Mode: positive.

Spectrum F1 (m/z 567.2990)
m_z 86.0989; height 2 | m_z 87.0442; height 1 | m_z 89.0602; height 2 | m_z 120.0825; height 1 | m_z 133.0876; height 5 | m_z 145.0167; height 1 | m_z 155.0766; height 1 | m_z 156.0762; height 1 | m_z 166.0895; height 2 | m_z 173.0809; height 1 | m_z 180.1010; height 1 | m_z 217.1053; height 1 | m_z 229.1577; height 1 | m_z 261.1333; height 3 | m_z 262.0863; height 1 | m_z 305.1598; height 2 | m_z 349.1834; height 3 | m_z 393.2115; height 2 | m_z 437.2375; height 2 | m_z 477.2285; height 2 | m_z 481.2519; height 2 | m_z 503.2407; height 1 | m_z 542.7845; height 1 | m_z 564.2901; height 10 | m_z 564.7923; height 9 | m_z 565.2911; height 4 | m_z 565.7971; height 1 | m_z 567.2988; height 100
Fragments with one fitting formula: 120.0825 C8H10N+, 89.0602 C4H9O2+, 87.0442 C4H7O2+. Possible markers: 89.0602 (polyethylene glycol unit). No formula scored well. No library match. tR 224 s.

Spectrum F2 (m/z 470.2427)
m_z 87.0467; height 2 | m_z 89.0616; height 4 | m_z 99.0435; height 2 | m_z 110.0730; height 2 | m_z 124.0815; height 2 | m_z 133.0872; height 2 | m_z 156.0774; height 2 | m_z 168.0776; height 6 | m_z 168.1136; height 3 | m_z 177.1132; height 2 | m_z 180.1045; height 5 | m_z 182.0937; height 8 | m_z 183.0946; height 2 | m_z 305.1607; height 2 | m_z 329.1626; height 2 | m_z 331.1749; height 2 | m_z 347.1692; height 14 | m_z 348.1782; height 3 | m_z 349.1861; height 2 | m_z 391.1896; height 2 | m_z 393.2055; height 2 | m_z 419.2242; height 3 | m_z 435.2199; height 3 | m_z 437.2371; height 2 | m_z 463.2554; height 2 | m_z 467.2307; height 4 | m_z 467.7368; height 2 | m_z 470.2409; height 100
Fragments with one fitting formula: 89.0616 C4H9O2+. Possible markers: 89.0616 (polyethylene glycol unit). No formula scored well. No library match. tR 224 s.

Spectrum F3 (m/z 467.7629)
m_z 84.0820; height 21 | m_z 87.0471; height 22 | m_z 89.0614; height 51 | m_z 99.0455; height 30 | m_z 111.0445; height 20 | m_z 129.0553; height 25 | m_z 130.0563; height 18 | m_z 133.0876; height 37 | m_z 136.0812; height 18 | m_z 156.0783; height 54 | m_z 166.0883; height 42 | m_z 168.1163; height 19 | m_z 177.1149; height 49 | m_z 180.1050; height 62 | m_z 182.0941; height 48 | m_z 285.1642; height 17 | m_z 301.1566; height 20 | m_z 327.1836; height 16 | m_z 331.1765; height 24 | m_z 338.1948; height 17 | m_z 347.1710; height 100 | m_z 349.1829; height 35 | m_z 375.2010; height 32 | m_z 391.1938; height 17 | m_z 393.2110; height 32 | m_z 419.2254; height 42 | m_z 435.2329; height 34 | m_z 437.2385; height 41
Fragments with one fitting formula: 89.0614 C4H9O2+, 84.0820 C5H10N+. Possible markers: 89.0614 (polyethylene glycol unit), 84.0820 (lysine or pipecolate immonium). No formula scored well. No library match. tR 225 s.

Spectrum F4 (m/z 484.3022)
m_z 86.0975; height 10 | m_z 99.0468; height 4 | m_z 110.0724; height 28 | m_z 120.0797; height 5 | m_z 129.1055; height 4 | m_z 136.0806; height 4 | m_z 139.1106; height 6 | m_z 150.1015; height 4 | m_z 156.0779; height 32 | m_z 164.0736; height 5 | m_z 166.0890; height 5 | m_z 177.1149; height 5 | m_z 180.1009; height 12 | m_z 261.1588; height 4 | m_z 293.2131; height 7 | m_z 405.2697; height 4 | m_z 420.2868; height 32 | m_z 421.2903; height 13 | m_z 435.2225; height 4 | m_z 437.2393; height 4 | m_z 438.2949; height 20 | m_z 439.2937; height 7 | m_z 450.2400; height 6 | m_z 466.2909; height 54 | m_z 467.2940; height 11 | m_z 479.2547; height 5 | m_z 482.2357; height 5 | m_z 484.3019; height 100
Best ion formula, uncertain: C24H42N3O7+. A better scan would help confirm this. Estimated probability 0.73. tR 227 s.
Fragment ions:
  484.3019 C24H42N3O7+ precursor
  466.2909 C24H40N3O6+ loss of H2O
  420.2868 C23H38N3O4+ loss of CH2O2 + H2O
  293.2131 C18H29O3+
  166.0890 C9H12NO2+
  156.0779 C6H10N3O2+
  110.0724 C5H8N3+
  86.0975 C5H12N+

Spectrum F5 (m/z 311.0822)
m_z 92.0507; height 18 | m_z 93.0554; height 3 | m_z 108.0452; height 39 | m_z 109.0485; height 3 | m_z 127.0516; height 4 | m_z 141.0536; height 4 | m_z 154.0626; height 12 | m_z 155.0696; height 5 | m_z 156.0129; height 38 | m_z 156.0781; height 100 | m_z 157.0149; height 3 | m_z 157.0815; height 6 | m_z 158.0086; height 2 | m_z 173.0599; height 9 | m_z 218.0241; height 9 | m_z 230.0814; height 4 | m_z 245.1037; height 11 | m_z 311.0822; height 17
[M+H]+ of C12H14N4O4S, probably Sulfadimethoxine, COc1cc(NS(=O)(=O)c2ccc(N)cc2)nc(OC)n1. Class: Benzene and substituted derivatives. Estimated probability 0.79. tR 228 s.
Chance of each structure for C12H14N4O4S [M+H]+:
  Sulfadimethoxine, COc1cc(NS(=O)(=O)c2ccc(N)cc2)nc(OC)n1 (0.79)
  sulphamoprine, COc1cc(OC)nc(NS(=O)(=O)c2ccc(N)cc2)n1 (0.09)
  Sulfadoxine, COc1ncnc(NS(=O)(=O)c2ccc(N)cc2)c1OC (0.05)
  not listed (0.07)
Fragment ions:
  311.0822 C12H15N4O4S+ precursor
  245.1037 C12H13N4O2+ loss of H2O2S
  218.0241 C6H8N3O4S+ loss of C6H7N
  156.0781 C6H10N3O2+
  156.0129 C6H6NO2S+
  154.0626 C6H8N3O2+
  127.0516 C5H7N2O2+
  108.0452 C6H6NO+
  92.0507 C6H6N+

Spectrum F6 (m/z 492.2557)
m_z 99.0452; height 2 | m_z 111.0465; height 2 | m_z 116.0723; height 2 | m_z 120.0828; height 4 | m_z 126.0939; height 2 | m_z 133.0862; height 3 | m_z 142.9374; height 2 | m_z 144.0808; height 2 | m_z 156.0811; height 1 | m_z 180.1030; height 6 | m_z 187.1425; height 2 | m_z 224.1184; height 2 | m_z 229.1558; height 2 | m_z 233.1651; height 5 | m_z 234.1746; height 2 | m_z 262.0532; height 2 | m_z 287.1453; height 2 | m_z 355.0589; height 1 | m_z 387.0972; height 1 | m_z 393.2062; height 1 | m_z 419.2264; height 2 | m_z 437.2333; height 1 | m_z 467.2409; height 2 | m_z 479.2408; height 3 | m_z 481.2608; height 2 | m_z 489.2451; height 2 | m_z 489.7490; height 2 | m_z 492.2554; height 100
Fragments with one fitting formula: 126.0939 C7H12NO+, 120.0828 C8H10N+, 116.0723 C5H10NO2+, 111.0465 C6H7O2+. Possible markers: 120.0828 (phenylalanine immonium). No formula scored well. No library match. tR 228 s.

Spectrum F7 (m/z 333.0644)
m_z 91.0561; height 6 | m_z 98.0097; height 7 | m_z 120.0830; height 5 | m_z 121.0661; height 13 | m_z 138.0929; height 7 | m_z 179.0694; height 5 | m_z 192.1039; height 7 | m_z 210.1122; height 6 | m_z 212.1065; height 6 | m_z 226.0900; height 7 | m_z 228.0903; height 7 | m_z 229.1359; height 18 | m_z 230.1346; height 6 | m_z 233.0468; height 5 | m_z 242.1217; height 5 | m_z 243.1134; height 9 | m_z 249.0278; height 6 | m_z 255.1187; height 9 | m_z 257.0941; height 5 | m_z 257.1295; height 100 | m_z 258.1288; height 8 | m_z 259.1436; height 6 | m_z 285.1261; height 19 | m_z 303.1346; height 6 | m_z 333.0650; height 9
The ion is C12H14N4NaO4S+. Another ion of the same compound would help confirm this. Some main peaks are unassigned, so the spectrum may be mixed. tR 230 s.

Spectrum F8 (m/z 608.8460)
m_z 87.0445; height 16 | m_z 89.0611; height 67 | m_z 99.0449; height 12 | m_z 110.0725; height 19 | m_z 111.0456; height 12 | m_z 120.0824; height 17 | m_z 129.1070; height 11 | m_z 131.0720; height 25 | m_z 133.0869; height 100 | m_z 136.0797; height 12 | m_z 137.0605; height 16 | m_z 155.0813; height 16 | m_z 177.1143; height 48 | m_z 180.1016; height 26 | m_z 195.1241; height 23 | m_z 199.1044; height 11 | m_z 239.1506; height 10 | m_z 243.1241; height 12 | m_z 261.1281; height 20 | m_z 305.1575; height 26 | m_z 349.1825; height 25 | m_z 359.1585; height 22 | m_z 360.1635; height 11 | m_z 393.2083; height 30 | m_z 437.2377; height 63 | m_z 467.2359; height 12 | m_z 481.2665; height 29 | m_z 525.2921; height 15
Fragments with one fitting formula: 120.0824 C8H10N+, 89.0611 C4H9O2+, 87.0445 C4H7O2+. Possible markers: 120.0824 (phenylalanine immonium), 89.0611 (polyethylene glycol unit). No formula scored well. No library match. tR 230 s.

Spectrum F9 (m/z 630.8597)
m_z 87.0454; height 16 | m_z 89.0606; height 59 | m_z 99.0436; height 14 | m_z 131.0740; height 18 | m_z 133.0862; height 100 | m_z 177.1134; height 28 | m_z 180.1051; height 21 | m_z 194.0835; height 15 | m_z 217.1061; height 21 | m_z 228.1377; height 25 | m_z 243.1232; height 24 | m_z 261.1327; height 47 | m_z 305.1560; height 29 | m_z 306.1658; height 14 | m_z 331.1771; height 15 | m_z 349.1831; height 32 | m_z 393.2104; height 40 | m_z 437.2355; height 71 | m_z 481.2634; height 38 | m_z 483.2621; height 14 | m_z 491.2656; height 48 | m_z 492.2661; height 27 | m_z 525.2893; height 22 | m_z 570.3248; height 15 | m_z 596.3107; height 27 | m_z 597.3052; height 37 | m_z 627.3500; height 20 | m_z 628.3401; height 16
Fragments with one fitting formula: 89.0606 C4H9O2+, 87.0454 C4H7O2+. Possible markers: 89.0606 (polyethylene glycol unit). No formula scored well. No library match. tR 231 s.

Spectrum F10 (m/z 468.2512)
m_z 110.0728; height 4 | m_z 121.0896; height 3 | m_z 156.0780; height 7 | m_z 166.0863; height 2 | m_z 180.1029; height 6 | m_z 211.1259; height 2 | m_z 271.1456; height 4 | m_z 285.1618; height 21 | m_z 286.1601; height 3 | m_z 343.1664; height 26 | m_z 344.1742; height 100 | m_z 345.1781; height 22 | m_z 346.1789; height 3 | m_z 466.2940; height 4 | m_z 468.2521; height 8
Tentative formulas, best first: C26H34N3O5+, score 0.29. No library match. tR 232 s.

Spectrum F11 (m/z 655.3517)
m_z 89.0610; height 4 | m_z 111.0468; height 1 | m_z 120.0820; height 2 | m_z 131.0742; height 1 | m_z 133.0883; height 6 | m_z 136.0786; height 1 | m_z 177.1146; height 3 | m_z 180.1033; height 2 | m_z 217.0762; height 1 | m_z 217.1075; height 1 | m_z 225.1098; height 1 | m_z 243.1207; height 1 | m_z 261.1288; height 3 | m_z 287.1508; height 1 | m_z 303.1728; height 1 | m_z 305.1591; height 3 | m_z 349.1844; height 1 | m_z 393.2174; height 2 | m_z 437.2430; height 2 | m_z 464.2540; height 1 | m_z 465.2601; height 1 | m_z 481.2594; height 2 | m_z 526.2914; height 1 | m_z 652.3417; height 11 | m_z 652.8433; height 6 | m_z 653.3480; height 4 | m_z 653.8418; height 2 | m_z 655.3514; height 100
Fragments with one fitting formula: 120.0820 C8H10N+, 89.0610 C4H9O2+. Possible markers: 120.0820 (phenylalanine immonium), 89.0610 (polyethylene glycol unit). No formula scored well. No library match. tR 232 s.

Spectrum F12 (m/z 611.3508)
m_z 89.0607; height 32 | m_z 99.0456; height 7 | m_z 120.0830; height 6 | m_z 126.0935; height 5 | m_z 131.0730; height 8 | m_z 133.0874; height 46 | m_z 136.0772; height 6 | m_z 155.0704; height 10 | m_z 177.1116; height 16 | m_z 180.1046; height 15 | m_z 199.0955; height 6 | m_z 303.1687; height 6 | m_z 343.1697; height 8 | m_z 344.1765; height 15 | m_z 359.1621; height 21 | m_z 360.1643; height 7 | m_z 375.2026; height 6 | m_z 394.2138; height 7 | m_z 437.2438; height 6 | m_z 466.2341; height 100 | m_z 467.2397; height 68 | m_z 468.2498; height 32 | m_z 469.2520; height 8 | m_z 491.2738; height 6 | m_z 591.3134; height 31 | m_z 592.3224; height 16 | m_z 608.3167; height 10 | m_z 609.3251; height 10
Best ion formula, uncertain: C33H47N4O7+. A better scan would help confirm this. Estimated probability 0.61. tR 232 s.
Fragment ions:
  491.2738 C28H35N4O4+
  468.2498 C26H34N3O5+
  467.2397 C30H31N2O3+
  466.2341 C26H32N3O5+
  394.2138 C23H28N3O3+
  303.1687 C12H23N4O5+
  199.0955 C5H15N2O6+
  180.1046 C10H14NO2+
  136.0772 C8H10NO+
  126.0935 C7H12NO+
  120.0830 C8H10N+
  99.0456 C5H7O2+

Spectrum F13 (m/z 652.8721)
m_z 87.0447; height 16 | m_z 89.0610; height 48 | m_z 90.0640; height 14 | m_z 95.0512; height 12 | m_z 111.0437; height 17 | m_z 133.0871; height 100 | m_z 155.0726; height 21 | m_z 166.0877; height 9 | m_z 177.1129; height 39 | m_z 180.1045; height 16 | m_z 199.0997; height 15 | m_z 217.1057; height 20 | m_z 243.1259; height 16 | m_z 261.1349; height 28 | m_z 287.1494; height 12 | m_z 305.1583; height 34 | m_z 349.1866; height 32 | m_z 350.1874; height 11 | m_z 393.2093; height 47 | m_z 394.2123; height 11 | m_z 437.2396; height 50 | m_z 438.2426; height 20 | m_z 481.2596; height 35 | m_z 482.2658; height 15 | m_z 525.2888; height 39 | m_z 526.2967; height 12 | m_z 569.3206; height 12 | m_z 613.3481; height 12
Fragments with one fitting formula: 95.0512 C6H7O+, 89.0610 C4H9O2+, 87.0447 C4H7O2+. Possible markers: 89.0610 (polyethylene glycol unit). No formula scored well. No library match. tR 234 s.

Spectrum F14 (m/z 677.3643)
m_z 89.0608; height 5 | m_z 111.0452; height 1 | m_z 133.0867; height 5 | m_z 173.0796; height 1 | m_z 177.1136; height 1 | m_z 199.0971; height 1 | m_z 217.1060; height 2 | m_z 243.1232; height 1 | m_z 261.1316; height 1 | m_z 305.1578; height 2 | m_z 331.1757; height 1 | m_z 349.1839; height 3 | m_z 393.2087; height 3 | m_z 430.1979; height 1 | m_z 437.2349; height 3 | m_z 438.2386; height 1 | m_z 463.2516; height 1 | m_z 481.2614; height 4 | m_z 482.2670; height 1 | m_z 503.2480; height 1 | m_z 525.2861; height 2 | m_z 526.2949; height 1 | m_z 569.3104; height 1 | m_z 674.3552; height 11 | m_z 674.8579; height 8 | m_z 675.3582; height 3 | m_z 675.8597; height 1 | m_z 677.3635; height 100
Fragments with one fitting formula: 89.0608 C4H9O2+. Possible markers: 89.0608 (polyethylene glycol unit). No formula scored well. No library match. tR 236 s.

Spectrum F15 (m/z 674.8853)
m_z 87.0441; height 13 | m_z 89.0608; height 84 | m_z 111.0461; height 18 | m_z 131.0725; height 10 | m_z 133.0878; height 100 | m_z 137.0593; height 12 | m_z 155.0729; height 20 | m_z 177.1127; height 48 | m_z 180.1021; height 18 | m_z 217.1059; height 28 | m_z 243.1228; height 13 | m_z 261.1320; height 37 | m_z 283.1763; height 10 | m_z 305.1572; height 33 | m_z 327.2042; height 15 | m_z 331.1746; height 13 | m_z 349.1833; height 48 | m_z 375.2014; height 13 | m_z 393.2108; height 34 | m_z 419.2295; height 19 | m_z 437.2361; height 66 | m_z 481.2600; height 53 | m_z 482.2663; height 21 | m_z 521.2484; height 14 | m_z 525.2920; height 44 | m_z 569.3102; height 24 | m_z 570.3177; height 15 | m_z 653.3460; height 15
Fragments with one fitting formula: 111.0461 C6H7O2+, 89.0608 C4H9O2+, 87.0441 C4H7O2+. Possible markers: 89.0608 (polyethylene glycol unit). No formula scored well. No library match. tR 236 s.

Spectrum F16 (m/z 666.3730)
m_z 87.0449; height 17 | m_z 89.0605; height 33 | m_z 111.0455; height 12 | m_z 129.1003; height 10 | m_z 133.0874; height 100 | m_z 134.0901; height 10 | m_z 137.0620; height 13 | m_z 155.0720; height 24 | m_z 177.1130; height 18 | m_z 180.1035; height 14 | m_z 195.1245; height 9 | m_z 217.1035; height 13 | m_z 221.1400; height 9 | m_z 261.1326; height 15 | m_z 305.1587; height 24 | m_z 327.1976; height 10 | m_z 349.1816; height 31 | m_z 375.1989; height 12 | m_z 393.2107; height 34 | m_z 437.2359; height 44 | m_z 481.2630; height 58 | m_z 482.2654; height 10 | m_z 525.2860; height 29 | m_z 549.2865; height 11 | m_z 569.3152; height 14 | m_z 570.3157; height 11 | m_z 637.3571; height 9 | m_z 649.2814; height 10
Fragments with one fitting formula: 89.0605 C4H9O2+, 87.0449 C4H7O2+. Possible markers: 89.0605 (polyethylene glycol unit). No formula scored well. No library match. tR 236 s.

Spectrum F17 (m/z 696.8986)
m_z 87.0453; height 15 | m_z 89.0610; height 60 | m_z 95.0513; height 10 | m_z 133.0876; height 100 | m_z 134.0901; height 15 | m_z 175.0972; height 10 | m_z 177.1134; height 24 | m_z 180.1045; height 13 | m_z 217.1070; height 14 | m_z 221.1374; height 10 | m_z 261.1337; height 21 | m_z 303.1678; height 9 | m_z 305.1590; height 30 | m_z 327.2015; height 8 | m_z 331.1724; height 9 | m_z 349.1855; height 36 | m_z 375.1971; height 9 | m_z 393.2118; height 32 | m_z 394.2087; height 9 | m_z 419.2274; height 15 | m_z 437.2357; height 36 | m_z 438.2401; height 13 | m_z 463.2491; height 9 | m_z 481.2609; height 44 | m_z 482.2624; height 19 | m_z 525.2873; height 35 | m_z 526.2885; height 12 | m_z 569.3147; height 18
Fragments with one fitting formula: 95.0513 C6H7O+, 89.0610 C4H9O2+, 87.0453 C4H7O2+. Possible markers: 89.0610 (polyethylene glycol unit). No formula scored well. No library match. tR 238 s.

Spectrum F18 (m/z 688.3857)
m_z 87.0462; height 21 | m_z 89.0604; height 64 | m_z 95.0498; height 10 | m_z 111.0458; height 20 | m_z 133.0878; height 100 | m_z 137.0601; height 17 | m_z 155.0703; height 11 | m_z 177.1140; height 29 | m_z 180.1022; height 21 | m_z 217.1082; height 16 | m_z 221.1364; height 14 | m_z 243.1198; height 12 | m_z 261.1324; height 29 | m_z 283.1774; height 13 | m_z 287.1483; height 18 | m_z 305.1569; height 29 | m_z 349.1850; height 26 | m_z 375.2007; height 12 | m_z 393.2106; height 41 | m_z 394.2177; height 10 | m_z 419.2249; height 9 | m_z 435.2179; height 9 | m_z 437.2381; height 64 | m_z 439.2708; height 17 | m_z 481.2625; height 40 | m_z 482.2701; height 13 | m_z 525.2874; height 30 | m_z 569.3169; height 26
Fragments with one fitting formula: 89.0604 C4H9O2+, 87.0462 C4H7O2+. Possible markers: 89.0604 (polyethylene glycol unit). No formula scored well. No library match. tR 238 s.

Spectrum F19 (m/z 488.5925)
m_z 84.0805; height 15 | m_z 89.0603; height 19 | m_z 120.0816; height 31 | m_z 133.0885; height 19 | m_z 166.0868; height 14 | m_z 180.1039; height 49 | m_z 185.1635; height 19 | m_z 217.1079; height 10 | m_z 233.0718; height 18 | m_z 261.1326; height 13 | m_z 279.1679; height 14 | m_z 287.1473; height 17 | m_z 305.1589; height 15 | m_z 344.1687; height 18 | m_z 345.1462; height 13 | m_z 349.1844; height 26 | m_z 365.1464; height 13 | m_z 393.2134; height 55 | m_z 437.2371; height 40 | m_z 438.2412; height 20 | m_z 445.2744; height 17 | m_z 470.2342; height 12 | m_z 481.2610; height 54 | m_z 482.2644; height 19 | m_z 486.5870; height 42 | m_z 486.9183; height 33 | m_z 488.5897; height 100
Fragments with one fitting formula: 89.0603 C4H9O2+, 84.0805 C5H10N+. Possible markers: 89.0603 (polyethylene glycol unit), 84.0805 (lysine or pipecolate immonium). No formula scored well. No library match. tR 240 s.

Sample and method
Sample origin: Homo sapiens
Instrument: maXis
Preparation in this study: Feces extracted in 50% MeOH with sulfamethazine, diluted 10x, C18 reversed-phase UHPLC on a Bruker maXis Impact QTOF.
Method: C18 RP-UHPLC, Bruker maXis Impact
Material: feces
Treatment: no buffer
Extract: 50% methanol
Clinical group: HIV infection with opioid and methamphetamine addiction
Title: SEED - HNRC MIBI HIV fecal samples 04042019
